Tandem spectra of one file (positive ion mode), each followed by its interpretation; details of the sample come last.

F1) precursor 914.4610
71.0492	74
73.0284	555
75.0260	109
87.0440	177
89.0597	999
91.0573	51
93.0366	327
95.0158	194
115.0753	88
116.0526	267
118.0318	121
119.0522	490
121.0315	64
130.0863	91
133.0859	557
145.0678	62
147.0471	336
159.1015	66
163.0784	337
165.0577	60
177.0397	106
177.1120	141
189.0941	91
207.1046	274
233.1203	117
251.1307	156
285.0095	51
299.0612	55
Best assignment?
Fragments with one fitting formula: 159.1015 C8H15O3+, 130.0863 C6H12NO2+, 115.0753 C6H11O2+, 89.0597 C4H9O2+, 87.0440 C4H7O2+, 73.0284 C3H5O2+, 71.0492 C4H7O+. Commonly read as 89.0597 (polyethylene glycol unit), though other structures fit. Formula: undetermined. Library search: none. Elutes at 8.5 min.

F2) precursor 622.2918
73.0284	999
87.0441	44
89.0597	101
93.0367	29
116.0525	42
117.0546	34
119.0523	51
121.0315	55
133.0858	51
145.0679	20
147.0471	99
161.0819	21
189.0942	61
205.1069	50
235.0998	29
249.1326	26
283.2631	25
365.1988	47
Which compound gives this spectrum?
Fragments with one fitting formula: 89.0597 C4H9O2+, 73.0284 C3H5O2+. Formula: undetermined. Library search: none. Elutes at 7.2 min.

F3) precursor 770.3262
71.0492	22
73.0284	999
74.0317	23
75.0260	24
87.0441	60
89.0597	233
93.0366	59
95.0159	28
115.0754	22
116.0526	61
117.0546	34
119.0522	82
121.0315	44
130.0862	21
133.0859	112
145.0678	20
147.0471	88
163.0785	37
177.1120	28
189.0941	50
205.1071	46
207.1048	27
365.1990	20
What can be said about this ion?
Fragments with one fitting formula: 89.0597 C4H9O2+, 87.0441 C4H7O2+, 73.0284 C3H5O2+. Commonly read as 89.0597 (polyethylene glycol unit), though other structures fit. Formula: undetermined. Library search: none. Elutes at 8.6 min.

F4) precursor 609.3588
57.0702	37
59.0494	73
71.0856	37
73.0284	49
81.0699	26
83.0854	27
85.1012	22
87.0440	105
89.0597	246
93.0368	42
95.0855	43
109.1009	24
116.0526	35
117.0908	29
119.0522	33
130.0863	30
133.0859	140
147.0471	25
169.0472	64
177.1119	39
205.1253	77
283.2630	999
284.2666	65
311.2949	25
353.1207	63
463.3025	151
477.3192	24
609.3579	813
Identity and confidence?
Best ion formula, uncertain: C31H54NaO10+. Elutes at 8.3 min.
Fragment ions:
  59.0494 C3H7O+
  73.0284 C3H5O2+
  87.0440 C4H7O2+
  89.0597 C4H9O2+
  95.0855 C7H11+
  169.0472 C6H10NaO4+
  283.2630 C18H35O2+
  353.1207 C15H22NaO8+
  463.3025 C25H44NaO6+
  609.3579 C31H54NaO10+ precursor

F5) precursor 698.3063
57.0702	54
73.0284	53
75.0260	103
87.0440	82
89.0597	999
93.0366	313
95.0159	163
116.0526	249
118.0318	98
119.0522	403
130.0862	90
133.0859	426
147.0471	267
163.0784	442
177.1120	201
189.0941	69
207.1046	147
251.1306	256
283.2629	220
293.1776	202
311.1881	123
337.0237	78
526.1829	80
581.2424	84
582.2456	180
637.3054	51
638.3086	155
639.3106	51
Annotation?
Fragments with one fitting formula: 130.0862 C6H12NO2+, 89.0597 C4H9O2+, 87.0440 C4H7O2+, 73.0284 C3H5O2+, 57.0702 C4H9+. Commonly read as 89.0597 (polyethylene glycol unit), though other structures fit. Formula: undetermined. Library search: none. Elutes at 8.3 min.

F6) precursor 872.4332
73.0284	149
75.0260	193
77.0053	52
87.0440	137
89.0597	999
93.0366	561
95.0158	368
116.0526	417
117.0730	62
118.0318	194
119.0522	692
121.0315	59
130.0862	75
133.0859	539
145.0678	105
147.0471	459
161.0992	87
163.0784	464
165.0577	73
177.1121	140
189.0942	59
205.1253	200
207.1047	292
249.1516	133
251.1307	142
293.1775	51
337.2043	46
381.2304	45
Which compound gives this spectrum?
Fragments with one fitting formula: 130.0862 C6H12NO2+, 89.0597 C4H9O2+, 87.0440 C4H7O2+, 73.0284 C3H5O2+. Commonly read as 89.0597 (polyethylene glycol unit), though other structures fit. Formula: undetermined. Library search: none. Elutes at 8.7 min.

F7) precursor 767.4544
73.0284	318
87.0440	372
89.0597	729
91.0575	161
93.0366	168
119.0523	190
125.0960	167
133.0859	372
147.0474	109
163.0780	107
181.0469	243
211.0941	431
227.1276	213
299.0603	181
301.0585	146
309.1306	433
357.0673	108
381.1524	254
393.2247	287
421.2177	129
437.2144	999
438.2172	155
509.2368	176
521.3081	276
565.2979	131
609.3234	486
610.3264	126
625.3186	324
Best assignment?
Best ion formula, uncertain: C39H68NaO13+. This ion alone may not settle the call. Elutes at 8.6 min.
Fragment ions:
  73.0284 C3H5O2+
  87.0440 C4H7O2+
  89.0597 C4H9O2+
  125.0960 C8H13O+
  181.0469 C7H10NaO4+
  211.0941 C9H16NaO4+
  227.1276 C12H19O4+
  299.0603 C9H15O11+
  309.1306 C14H22NaO6+
  381.1524 C17H26NaO8+
  393.2247 C20H34NaO6+
  437.2144 C21H34NaO8+
  509.2368 C24H38NaO10+
  521.3081 C27H46NaO8+
  565.2979 C28H46NaO10+
  609.3234 C30H50NaO11+
  625.3186 C30H50NaO12+

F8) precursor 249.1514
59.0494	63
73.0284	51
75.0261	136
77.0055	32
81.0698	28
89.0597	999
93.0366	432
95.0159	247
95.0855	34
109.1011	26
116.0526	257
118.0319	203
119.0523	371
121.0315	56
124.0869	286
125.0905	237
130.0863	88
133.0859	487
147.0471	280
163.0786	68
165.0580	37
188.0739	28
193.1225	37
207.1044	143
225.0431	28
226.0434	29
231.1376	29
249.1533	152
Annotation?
Losses from the precursor: C3H6 to 207.1044. Tentative formulas, best first: C12H25O3S+, score 0.77. Top candidate: [M+H]+ of C12H24O3S. Assuming C12H25O3S+: fragment formulas: 207.1044 C9H19O3S+, 163.0786 C7H15O2S+, 147.0471 C6H11O2S+, 121.0315 C4H9O2S+, 119.0523 C5H11OS+, 95.0159 C2H7O2S+, 93.0366 C3H9OS+, 75.0261 C3H7S+, 73.0284 C3H5O2+, 59.0494 C3H7O+. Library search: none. Elutes at 8.6 min.

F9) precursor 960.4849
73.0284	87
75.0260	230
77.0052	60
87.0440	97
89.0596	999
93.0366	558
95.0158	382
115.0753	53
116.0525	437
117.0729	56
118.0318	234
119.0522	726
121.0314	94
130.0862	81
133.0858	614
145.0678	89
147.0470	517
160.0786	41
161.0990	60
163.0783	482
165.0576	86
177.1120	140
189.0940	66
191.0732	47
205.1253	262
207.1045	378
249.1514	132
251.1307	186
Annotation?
Fragments with one fitting formula: 130.0862 C6H12NO2+, 115.0753 C6H11O2+, 89.0596 C4H9O2+, 87.0440 C4H7O2+, 73.0284 C3H5O2+. Commonly read as 89.0596 (polyethylene glycol unit), though other structures fit. Formula: undetermined. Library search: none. Elutes at 8.7 min.

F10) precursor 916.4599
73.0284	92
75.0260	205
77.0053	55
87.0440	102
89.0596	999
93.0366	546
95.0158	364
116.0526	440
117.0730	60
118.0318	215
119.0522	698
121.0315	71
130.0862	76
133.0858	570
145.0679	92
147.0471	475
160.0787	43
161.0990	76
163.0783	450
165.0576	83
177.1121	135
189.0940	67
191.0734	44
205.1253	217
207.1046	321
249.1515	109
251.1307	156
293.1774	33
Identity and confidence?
Fragments with one fitting formula: 130.0862 C6H12NO2+, 89.0596 C4H9O2+, 87.0440 C4H7O2+, 73.0284 C3H5O2+. Commonly read as 89.0596 (polyethylene glycol unit), though other structures fit. Formula: undetermined. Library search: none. Elutes at 8.7 min.

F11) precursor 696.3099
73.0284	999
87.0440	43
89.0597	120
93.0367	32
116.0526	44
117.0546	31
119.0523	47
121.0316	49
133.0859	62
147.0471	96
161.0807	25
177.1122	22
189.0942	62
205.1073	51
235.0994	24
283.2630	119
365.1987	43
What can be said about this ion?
Fragments with one fitting formula: 89.0597 C4H9O2+, 73.0284 C3H5O2+. Tentative formulas, best first: C40H46N3O6S+, score 0.11. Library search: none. Elutes at 8.0 min.

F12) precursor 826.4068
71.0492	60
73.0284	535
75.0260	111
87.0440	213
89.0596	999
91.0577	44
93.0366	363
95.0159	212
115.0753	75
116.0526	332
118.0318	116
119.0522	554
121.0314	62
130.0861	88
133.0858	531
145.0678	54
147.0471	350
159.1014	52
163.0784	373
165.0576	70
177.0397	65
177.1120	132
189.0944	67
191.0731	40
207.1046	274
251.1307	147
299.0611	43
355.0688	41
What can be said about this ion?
Fragments with one fitting formula: 159.1014 C8H15O3+, 130.0861 C6H12NO2+, 115.0753 C6H11O2+, 89.0596 C4H9O2+, 87.0440 C4H7O2+, 73.0284 C3H5O2+, 71.0492 C4H7O+. Commonly read as 89.0596 (polyethylene glycol unit), though other structures fit. Formula: undetermined. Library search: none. Elutes at 8.6 min.

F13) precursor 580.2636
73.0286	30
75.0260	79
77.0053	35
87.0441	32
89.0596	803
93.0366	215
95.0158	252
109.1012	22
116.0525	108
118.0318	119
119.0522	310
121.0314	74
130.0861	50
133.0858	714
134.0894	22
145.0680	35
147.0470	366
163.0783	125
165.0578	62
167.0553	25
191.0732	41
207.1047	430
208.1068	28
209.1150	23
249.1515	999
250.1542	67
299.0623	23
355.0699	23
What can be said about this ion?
Fragments with one fitting formula: 89.0596 C4H9O2+. Commonly read as 89.0596 (polyethylene glycol unit), though other structures fit. Formula: undetermined. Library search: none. Elutes at 7.5 min.

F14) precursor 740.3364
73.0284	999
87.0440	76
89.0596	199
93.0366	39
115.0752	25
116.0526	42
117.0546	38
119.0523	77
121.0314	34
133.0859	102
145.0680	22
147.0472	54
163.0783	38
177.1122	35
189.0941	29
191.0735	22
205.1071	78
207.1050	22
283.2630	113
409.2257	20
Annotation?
Fragments with one fitting formula: 89.0596 C4H9O2+, 87.0440 C4H7O2+, 73.0284 C3H5O2+. Commonly read as 89.0596 (polyethylene glycol unit), though other structures fit. Formula: undetermined. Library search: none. Elutes at 7.9 min.

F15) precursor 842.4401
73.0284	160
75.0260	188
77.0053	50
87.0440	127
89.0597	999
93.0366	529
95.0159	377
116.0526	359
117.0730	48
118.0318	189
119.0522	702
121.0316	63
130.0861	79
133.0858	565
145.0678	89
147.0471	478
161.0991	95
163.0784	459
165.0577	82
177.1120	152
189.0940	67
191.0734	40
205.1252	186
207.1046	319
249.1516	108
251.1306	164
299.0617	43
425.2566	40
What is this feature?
Fragments with one fitting formula: 130.0861 C6H12NO2+, 89.0597 C4H9O2+, 87.0440 C4H7O2+, 73.0284 C3H5O2+. Commonly read as 89.0597 (polyethylene glycol unit), though other structures fit. Formula: undetermined. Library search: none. Elutes at 8.0 min.

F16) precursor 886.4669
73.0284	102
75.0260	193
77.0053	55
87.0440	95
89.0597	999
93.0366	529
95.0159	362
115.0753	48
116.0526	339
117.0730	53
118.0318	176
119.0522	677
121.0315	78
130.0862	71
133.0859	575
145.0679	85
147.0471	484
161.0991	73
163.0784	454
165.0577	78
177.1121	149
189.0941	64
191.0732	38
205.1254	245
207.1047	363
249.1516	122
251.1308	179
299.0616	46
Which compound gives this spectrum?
Fragments with one fitting formula: 130.0862 C6H12NO2+, 89.0597 C4H9O2+, 87.0440 C4H7O2+, 73.0284 C3H5O2+. Commonly read as 89.0597 (polyethylene glycol unit), though other structures fit. Formula: undetermined. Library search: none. Elutes at 8.0 min.

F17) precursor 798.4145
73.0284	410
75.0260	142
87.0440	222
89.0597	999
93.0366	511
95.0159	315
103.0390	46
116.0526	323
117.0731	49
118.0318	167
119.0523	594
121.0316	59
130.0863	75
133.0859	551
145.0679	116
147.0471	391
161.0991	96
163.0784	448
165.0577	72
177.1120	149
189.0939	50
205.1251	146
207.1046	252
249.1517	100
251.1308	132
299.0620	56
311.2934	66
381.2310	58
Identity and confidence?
Fragments with one fitting formula: 130.0863 C6H12NO2+, 89.0597 C4H9O2+, 87.0440 C4H7O2+, 73.0284 C3H5O2+. Commonly read as 89.0597 (polyethylene glycol unit), though other structures fit. Formula: undetermined. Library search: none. Elutes at 8.0 min.

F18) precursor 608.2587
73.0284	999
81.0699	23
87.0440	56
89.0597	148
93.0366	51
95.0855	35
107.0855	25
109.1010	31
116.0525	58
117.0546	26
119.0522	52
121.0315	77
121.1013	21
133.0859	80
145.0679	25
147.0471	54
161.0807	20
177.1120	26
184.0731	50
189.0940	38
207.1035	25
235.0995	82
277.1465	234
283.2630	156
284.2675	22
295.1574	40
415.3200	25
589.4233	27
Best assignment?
Fragments with one fitting formula: 89.0597 C4H9O2+, 87.0440 C4H7O2+, 73.0284 C3H5O2+. Formula: undetermined. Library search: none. Elutes at 8.1 min.

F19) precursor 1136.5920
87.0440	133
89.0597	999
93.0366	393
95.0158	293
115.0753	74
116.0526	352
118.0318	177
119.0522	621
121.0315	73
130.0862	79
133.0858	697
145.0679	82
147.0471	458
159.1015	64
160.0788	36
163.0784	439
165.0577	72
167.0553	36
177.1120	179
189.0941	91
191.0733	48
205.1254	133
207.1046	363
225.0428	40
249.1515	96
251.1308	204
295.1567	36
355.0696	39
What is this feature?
Fragments with one fitting formula: 159.1015 C8H15O3+, 130.0862 C6H12NO2+, 115.0753 C6H11O2+, 89.0597 C4H9O2+, 87.0440 C4H7O2+. Commonly read as 89.0597 (polyethylene glycol unit), though other structures fit. Formula: undetermined. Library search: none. Elutes at 8.6 min.

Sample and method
Source given for the study: built environment
Acquired on: Q Exactive
Surface location: WomensRestroom_DoorHandle
Extract: 50% ethanol
Setting: research building
Material: metal surface swab
Method: C18 positive ESI Q Exactive Plus
Data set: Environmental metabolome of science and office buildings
